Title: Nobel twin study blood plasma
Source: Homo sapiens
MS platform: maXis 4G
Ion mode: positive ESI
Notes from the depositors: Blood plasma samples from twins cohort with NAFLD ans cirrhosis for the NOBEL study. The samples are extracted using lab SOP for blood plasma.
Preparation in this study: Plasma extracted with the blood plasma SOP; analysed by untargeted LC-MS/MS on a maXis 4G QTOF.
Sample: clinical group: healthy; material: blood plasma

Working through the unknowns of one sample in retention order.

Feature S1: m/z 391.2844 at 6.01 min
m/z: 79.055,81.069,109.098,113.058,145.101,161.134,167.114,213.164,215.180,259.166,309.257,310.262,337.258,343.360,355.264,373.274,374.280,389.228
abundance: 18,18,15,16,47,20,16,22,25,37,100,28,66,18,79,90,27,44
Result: [M+H]+ of C24H38O4; a weak lead is 12-Ketolithocholic acid, CC(CCC(=O)O)C1CCC2C3CCC4CC(O)CCC4(C)C3CC(=O)C12C or something close to it.

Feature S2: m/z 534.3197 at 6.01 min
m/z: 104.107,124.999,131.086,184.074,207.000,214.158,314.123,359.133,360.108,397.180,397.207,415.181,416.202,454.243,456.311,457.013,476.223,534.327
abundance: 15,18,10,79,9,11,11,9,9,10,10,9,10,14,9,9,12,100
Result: Small ions: 131.086 C10H11+, 104.107 C5H14NO+. No confident formula. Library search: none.

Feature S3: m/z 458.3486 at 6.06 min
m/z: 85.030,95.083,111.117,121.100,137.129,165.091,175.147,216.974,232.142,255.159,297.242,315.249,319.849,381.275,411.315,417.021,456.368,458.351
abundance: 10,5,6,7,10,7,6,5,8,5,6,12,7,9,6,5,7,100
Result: Small ions: 165.091 C10H13O2+, 121.100 C9H13+, 111.117 C8H15+. No confident formula. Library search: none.

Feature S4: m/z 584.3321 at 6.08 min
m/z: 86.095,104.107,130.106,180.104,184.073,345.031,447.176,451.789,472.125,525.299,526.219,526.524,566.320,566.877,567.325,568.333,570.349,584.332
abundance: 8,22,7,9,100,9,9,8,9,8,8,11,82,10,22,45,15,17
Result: Ion formula probably C28H52NNaO8P+. Estimated probability 0.58.
Assigned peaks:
- 104.107 C5H14NO+
- 525.299 C28H46O7P+ loss of H6NNaO
- 566.320 C28H50NNaO7P+ loss of H2O

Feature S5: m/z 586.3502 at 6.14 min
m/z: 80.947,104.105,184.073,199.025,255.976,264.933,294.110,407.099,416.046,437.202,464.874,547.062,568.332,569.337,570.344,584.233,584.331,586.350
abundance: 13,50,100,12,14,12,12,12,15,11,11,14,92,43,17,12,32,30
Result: Tentatively the lipid PC 22:4 (C30H52NO8P, [M+H]+).

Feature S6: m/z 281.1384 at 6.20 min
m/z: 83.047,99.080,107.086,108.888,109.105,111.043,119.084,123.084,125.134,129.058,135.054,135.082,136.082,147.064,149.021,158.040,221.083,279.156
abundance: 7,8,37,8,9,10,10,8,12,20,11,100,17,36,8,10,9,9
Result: Ion formula probably C15H21O5+. This scan alone may not settle the call. Much of the strong signal is not assigned to this ion.

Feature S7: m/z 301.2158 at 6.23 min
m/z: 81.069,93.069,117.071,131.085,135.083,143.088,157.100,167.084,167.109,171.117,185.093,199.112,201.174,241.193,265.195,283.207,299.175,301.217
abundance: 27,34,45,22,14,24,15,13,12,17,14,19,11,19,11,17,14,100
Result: Ion formula probably C20H29O2+.

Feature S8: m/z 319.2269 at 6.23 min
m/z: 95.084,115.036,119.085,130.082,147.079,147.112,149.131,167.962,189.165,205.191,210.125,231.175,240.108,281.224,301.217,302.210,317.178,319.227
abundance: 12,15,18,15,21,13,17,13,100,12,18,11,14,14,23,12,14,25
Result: Ion formula C20H31O3+; adduct and structure open.

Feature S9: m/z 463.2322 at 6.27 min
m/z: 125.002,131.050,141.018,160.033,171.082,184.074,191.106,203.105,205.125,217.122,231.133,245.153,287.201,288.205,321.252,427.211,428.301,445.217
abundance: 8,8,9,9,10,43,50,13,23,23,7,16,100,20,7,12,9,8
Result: Losses from the precursor: 2 H2O to 427.211. Small ions: 141.018 C6H5O4+. No confident formula. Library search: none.

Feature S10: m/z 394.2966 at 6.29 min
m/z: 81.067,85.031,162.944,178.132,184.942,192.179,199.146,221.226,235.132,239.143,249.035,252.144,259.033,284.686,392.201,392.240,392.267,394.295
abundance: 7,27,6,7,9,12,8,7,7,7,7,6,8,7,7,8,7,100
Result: Ion formula probably C23H40NO4+. This scan alone may not settle the call.

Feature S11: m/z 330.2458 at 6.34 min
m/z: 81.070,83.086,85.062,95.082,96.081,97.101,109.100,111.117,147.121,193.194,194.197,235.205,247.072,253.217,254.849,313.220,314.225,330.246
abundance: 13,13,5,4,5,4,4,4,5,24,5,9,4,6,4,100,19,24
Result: Ion formula probably C18H36NO2S+. This scan alone may not settle the call. Estimated probability 0.75.
Assigned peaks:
- 81.070 C6H9+
- 83.086 C6H11+
- 96.081 C6H10N+
- 97.101 C7H13+
- 109.100 C8H13+
- 111.117 C8H15+
- 147.121 C8H19S+
- 193.194 C14H25+
- 235.205 C16H27O+ loss of C2H9NOS
- 313.220 C18H33O2S+ loss of NH3
- 330.246 C18H36NO2S+ precursor

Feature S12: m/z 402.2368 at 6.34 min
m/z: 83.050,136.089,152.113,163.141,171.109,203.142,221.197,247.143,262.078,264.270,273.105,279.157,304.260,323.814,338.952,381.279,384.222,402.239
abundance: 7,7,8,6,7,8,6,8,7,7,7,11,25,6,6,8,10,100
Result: Ion formula probably C18H38NNaO5P+. This scan alone may not settle the call.

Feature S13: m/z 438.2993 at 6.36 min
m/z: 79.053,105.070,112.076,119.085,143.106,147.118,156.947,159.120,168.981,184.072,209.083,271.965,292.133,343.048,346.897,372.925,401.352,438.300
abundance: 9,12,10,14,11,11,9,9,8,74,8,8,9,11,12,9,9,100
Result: Ion C21H45NO6P+, likely [M+H]+ of C21H44NO6P; structure open. This scan alone may not settle the call. Estimated probability 0.71.
Assigned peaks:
- 105.070 C8H9+
- 112.076 C6H10NO+
- 119.085 C9H11+
- 143.106 C8H15O2+
- 184.072 C5H15NO4P+
- 438.300 C21H45NO6P+ precursor

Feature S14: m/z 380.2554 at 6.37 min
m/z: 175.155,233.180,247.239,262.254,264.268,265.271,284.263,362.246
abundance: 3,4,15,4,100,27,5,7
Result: Ion formula C18H39NO5P+; adduct and structure open.

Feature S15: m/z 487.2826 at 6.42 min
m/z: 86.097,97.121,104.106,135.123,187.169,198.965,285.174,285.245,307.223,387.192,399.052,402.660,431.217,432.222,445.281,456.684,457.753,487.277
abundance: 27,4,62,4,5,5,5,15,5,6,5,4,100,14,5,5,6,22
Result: Small ions: 104.106 C5H14NO+, 86.097 C5H12N+. No confident formula. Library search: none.

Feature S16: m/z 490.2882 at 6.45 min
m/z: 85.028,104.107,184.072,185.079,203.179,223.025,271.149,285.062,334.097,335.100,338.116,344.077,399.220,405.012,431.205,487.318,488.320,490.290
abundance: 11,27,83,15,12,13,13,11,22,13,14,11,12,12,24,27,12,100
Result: Ion formula C22H46NNaO7P+; adduct and structure open. This scan alone may not settle the call.

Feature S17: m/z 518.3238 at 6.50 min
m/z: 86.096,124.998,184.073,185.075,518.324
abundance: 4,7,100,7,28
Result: Ion C26H49NO7P+, likely [M+H]+ of C26H48NO7P; structure open. Likely class: Glycerophospholipids. Estimated probability 0.75.
Assigned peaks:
- 86.096 C5H12N+
- 184.073 C5H15NO4P+
- 518.324 C26H49NO7P+ precursor

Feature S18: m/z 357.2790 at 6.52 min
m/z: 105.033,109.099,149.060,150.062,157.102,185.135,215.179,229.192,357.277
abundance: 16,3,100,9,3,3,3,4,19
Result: Ion formula probably C24H37O2+. Estimated probability 0.80.
Assigned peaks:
- 105.033 C7H5O+
- 149.060 C9H9O2+
- 357.277 C24H37O2+ precursor
Structure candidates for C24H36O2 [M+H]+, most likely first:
- CCCC(CCC1C(C)CCCC1(C)C)OC(=O)C=Cc1ccccc1: 14%
- other: 86%

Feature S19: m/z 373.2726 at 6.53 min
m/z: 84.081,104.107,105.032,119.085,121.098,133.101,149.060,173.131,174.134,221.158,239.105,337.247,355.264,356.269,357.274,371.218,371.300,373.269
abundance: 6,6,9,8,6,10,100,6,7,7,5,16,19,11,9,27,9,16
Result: Ion formula probably C24H37O3+. Estimated probability 0.66.
Assigned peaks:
- 119.085 C9H11+
- 133.101 C10H13+
- 149.060 C9H9O2+
- 355.264 C24H35O2+ loss of H2O
- 356.269 C24H36O2+•
- 373.269 C24H37O3+ precursor

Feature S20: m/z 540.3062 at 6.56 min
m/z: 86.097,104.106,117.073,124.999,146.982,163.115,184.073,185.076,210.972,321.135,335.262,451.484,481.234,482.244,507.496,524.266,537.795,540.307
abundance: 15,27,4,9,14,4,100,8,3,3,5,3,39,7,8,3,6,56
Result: Ion formula C26H48NNaO7P+; adduct and structure open. Likely class: Glycerophospholipids. This scan alone may not settle the call. Estimated probability 0.97.
Assigned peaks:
- 86.097 C5H12N+
- 104.106 C5H14NO+
- 146.982 C2H5NaO4P+

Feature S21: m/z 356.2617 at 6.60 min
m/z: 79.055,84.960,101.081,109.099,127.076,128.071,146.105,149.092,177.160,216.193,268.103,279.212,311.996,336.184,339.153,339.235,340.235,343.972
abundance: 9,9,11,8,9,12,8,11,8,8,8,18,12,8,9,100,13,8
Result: Ion formula probably C20H38NO2S+. This scan alone may not settle the call. Estimated probability 0.78.
Assigned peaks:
- 79.055 C6H7+
- 127.076 C7H11O2+
- 128.071 C6H10NO2+
- 339.235 C20H35O2S+ loss of NH3

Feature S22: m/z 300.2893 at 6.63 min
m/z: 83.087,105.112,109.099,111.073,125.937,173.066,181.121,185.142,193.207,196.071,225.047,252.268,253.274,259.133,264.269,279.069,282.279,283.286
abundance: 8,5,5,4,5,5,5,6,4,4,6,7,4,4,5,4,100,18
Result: Ion C18H38NO2+, likely [M+H]+ of C18H37NO2; structure open. Estimated probability 0.90.
Assigned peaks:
- 252.268 C17H34N+ loss of CH4O2
- 282.279 C18H36NO+ loss of H2O

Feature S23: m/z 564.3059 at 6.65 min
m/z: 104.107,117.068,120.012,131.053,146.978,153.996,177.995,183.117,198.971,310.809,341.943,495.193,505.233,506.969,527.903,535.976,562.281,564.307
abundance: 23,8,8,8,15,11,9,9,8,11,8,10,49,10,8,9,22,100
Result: Tentatively the lipid LPC 20:5 (C28H48NO7P, [M+Na]+).

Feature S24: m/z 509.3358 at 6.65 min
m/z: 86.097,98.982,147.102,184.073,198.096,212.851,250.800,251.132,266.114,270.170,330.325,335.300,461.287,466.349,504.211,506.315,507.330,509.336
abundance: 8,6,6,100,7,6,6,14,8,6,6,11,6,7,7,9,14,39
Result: Ion formula probably C24H50N2O7P+. Estimated probability 0.62.
Assigned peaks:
- 86.097 C5H12N+
- 147.102 C7H15O3+
- 184.073 C5H15NO4P+
- 266.114 C10H21NO5P+
- 270.170 C14H24NO4+
Structure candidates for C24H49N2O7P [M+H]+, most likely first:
- CCCCCCCCCCCCCCCC(=O)NC(COP(=O)([O-])OCC[N+](C)(C)C)C(=O)O: 39%
- other: 61%

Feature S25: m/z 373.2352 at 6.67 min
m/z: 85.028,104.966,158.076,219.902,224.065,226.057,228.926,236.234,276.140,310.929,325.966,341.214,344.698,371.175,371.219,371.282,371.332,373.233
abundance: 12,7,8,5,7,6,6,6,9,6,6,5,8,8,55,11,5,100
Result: Ion formula probably C21H34NaO4+.
